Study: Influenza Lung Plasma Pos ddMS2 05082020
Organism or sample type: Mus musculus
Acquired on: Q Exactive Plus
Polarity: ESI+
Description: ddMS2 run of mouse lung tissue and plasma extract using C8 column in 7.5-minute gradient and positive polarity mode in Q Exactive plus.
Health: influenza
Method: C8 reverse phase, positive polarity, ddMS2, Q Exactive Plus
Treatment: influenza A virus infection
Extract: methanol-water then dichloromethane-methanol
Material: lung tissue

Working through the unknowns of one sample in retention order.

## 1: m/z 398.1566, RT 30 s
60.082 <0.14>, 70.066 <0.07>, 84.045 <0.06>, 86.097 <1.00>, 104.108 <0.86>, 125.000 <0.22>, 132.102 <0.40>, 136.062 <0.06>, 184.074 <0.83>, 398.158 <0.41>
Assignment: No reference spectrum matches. Ranked ion formulas (unconfirmed): C20H25NNaO6+ (77% of fragment height). By mass alone: 104.108 C5H14NO+, 86.097 C5H12N+, 84.045 C4H6NO+, 70.066 C4H8N+, 60.082 C3H10N+. Possible markers: 104.108 (choline).

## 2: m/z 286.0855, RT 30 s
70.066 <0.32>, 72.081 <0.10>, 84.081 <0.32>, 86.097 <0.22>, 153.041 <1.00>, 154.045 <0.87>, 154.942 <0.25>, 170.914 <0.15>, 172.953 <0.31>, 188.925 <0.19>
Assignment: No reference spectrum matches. No confident formula. Losses from the precursor: C5H8O4 to 154.045. By mass alone: 86.097 C5H12N+, 84.081 C5H10N+, 72.081 C4H10N+, 70.066 C4H8N+. Possible markers: 86.097 (leucine or isoleucine immonium), 84.081 (lysine or pipecolate immonium), 70.066 (proline immonium).

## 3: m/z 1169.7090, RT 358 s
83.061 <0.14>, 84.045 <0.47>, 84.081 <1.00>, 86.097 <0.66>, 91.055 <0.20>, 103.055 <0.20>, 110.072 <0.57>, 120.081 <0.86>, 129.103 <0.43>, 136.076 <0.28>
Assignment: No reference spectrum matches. No confident formula. By mass alone: 120.081 C8H10N+, 91.055 C7H7+, 86.097 C5H12N+, 84.081 C5H10N+, 84.045 C4H6NO+. Possible markers: 120.081 (phenylalanine immonium), 91.055 (benzyl or tropylium), 84.081 (lysine or pipecolate immonium).

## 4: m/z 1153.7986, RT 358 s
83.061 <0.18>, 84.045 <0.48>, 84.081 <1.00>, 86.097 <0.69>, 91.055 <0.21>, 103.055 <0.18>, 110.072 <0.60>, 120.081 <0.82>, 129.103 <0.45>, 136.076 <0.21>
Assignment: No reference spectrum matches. No confident formula. By mass alone: 120.081 C8H10N+, 91.055 C7H7+, 86.097 C5H12N+, 84.081 C5H10N+, 84.045 C4H6NO+. Possible markers: 120.081 (phenylalanine immonium), 91.055 (benzyl or tropylium), 84.081 (lysine or pipecolate immonium).

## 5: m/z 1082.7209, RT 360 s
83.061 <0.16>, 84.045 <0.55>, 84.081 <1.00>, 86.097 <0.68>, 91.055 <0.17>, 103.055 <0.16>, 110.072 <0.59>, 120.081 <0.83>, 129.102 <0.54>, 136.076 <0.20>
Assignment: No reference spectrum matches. No confident formula. By mass alone: 120.081 C8H10N+, 91.055 C7H7+, 86.097 C5H12N+, 84.081 C5H10N+, 84.045 C4H6NO+. Possible markers: 120.081 (phenylalanine immonium), 91.055 (benzyl or tropylium), 86.097 (leucine or isoleucine immonium).

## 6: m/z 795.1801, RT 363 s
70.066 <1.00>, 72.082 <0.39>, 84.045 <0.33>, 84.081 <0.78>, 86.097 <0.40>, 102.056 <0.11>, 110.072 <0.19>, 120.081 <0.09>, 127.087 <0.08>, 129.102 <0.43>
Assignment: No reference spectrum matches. No confident formula. By mass alone: 86.097 C5H12N+, 84.081 C5H10N+, 84.045 C4H6NO+, 72.082 C4H10N+, 70.066 C4H8N+. Possible markers: 86.097 (leucine or isoleucine immonium), 84.081 (lysine or pipecolate immonium), 84.045 (glutamate or glutamine fragment).

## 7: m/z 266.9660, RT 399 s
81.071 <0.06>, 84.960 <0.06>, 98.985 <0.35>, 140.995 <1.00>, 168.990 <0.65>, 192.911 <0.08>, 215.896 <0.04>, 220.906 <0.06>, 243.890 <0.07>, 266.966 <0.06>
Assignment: [M+H]+ of C3H8O10P2; a weak lead is 2,3-Bisphosphoglyceric acid, O=C(O)C(COP(=O)(O)O)OP(=O)(O)O or something close to it. Class: Organic phosphonic acids and derivatives.
Possible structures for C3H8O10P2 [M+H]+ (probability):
2,3-Bisphosphoglyceric acid, O=C(O)C(COP(=O)(O)O)OP(=O)(O)O 38%
1,3-Bisphosphoglyceric acid, O=C(OP(=O)(O)O)C(O)COP(=O)(O)O 9%
(1,2-dihydroxy-3-oxo-3-phosphonooxypropyl)phosphonic acid, O=C(OP(=O)(O)O)C(O)C(O)P(=O)(O)O 3%
other 50%

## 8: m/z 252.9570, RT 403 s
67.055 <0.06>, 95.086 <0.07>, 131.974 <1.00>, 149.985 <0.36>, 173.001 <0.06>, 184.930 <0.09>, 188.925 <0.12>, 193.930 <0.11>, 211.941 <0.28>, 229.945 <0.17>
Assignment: Likely inorganic or metal-containing ion.
